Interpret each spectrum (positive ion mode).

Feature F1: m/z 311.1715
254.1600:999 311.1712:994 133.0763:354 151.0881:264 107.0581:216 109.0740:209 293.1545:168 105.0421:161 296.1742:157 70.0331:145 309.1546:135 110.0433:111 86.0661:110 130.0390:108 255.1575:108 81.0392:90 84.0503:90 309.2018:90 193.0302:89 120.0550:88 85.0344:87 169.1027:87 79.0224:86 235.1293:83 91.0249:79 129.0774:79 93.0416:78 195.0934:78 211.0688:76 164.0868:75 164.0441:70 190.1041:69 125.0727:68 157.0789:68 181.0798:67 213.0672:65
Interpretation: Low-mass fragments fit 133.0763 C8H9N2+, 120.0550 C6H6N3+. No formula scored well. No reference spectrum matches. Retention 3.0 min.

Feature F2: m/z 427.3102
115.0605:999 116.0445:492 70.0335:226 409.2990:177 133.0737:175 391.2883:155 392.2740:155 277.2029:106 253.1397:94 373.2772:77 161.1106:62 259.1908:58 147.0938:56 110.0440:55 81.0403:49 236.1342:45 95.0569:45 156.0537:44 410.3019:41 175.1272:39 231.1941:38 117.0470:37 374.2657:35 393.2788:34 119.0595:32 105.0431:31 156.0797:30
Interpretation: Mass differences fit H2O to 409.2990, 2 H2O to 391.2883. No formula scored well. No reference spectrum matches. Retention 3.4 min.

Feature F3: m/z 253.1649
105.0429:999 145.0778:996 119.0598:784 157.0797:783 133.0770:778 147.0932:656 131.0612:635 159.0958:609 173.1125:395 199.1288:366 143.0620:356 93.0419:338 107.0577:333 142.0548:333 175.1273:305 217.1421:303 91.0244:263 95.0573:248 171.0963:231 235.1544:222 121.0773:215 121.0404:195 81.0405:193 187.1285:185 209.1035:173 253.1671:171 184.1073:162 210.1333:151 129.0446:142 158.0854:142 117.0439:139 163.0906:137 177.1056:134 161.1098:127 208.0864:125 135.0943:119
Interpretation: Mass differences fit H2O to 235.1544, 2 H2O to 217.1421. Low-mass fragments fit 119.0598 C7H7N2+, 117.0439 C7H5N2+. No formula scored well. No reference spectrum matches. Retention 3.1 min.

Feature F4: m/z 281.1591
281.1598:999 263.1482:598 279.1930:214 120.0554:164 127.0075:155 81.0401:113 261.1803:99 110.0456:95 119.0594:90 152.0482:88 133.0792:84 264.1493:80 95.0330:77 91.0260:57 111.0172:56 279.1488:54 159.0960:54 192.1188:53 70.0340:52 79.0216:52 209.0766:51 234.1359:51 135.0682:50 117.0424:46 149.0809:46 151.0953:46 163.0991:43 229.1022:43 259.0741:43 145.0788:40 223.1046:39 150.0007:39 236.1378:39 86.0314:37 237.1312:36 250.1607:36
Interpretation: Mass differences fit H2O to 263.1482. Low-mass fragments fit 120.0554 C6H6N3+. No formula scored well. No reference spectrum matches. Retention 3.2 min.

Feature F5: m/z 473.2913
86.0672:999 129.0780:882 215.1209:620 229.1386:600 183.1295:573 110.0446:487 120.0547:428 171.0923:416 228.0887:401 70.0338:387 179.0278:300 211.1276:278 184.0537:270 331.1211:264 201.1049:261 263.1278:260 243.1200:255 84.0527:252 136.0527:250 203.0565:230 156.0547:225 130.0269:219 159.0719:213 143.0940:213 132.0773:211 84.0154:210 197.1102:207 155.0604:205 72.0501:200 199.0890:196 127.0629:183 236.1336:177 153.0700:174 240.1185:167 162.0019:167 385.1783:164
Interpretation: Low-mass fragments fit 156.0547 C9H6N3+, 120.0547 C6H6N3+. No formula scored well. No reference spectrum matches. Retention 3.0 min.

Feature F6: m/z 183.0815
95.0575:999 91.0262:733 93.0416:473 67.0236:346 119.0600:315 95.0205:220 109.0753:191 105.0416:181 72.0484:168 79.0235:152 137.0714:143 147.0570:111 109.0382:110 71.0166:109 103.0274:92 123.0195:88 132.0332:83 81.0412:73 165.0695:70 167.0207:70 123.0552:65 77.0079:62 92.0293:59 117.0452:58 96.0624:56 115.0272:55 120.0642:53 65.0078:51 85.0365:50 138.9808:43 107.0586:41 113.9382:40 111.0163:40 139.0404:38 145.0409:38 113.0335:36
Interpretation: Low-mass fragments fit 117.0452 C7H5N2+, 109.0753 C6H9N2+. No formula scored well. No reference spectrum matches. Retention 3.3 min.

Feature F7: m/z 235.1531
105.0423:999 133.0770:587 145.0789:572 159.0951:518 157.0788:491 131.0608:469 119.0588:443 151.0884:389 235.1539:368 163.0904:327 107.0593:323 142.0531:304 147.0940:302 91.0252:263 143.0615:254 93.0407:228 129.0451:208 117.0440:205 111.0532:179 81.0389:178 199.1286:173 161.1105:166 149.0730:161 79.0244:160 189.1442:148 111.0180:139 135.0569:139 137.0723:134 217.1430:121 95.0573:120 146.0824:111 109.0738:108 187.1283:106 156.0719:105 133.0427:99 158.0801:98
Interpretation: Mass differences fit H2O to 217.1430. Low-mass fragments fit 117.0440 C7H5N2+. No formula scored well. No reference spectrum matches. Retention 3.1 min.

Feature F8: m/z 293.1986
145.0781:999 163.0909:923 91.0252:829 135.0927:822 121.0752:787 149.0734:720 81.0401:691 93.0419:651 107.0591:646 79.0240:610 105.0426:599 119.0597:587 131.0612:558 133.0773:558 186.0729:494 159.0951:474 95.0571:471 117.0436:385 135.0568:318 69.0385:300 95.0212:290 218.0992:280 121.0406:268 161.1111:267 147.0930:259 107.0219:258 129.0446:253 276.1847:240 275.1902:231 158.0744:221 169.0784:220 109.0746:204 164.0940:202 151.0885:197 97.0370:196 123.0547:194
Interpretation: Low-mass fragments fit 129.0446 C8H5N2+, 121.0752 C7H9N2+, 119.0597 C7H7N2+. No formula scored well. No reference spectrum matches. Retention 3.4 min.

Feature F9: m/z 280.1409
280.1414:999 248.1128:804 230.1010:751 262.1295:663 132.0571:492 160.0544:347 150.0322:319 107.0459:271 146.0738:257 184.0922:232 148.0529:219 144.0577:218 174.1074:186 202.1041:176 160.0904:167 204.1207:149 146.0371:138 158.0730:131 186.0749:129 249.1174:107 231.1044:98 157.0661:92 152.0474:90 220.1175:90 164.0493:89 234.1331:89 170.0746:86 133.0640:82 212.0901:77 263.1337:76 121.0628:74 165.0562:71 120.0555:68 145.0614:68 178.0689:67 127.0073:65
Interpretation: Mass differences fit H2O to 262.1295. Low-mass fragments fit 120.0555 C6H6N3+. No formula scored well. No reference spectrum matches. Retention 3.1 min.

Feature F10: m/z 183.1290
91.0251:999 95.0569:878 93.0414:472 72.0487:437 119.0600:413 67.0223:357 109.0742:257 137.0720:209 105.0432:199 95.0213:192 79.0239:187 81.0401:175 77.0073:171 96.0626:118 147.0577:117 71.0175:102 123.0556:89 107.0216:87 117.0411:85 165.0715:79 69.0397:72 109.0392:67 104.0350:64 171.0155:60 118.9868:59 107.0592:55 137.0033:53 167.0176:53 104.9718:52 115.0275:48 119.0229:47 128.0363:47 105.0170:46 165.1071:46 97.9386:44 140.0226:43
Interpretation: No formula scored well. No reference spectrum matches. Retention 3.3 min.

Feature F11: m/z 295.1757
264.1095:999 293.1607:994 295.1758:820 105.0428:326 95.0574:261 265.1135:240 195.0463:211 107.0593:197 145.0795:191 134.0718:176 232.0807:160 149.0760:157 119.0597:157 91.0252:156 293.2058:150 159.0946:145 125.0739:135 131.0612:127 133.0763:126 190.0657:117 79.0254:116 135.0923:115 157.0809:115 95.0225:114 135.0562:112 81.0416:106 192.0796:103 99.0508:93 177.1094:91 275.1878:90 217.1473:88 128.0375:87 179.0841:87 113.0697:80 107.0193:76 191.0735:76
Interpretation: Low-mass fragments fit 133.0763 C8H9N2+, 119.0597 C7H7N2+. No formula scored well. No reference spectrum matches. Retention 3.5 min.

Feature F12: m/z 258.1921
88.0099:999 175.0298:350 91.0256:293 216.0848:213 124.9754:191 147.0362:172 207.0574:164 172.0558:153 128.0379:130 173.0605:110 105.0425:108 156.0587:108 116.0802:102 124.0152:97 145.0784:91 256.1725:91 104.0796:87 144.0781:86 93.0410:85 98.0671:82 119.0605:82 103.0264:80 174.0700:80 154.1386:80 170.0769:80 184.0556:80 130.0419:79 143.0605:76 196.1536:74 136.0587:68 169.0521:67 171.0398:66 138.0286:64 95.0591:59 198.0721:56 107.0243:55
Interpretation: No formula scored well. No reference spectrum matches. Retention 3.3 min.

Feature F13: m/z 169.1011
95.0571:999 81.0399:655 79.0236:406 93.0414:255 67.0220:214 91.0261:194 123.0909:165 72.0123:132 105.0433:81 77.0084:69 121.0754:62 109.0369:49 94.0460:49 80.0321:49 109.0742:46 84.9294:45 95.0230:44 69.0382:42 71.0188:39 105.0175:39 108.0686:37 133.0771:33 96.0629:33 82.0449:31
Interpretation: No formula scored well. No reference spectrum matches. Retention 3.2 min.

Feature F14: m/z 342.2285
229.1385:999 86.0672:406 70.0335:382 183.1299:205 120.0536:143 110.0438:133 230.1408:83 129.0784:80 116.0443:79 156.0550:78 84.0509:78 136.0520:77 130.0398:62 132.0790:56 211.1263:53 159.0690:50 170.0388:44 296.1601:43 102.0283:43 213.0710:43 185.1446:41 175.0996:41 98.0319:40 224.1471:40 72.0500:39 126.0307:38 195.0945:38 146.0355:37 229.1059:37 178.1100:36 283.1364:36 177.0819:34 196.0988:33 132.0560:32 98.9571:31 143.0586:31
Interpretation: Low-mass fragments fit 156.0550 C9H6N3+, 130.0398 C7H4N3+. No formula scored well. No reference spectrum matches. Retention 2.9 min.

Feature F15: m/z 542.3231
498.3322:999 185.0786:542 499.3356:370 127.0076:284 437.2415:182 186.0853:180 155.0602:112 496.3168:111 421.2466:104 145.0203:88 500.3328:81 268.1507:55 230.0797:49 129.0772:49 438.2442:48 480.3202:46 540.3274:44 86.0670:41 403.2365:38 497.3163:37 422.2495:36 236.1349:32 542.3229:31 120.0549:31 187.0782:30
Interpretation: Mass differences fit CO2 to 498.3322, CH2O2 to 496.3168. No formula scored well. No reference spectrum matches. Retention 3.3 min.

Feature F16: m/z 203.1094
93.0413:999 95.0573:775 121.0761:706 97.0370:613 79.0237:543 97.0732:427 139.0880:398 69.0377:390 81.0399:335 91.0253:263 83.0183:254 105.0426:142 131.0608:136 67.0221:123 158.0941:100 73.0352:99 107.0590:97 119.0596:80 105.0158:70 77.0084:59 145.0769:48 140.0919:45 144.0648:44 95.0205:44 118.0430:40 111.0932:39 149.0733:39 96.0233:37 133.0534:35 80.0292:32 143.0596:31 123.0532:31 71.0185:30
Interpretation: No formula scored well. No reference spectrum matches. Retention 3.4 min.

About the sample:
Study organism: Several mushrooms species
Instrument: impact HD
Setting: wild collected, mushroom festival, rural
Extract: methanol
Material: mushroom fruiting body tissue
Project: Mount Pisgah Mushrooms 2019 Samples
Repository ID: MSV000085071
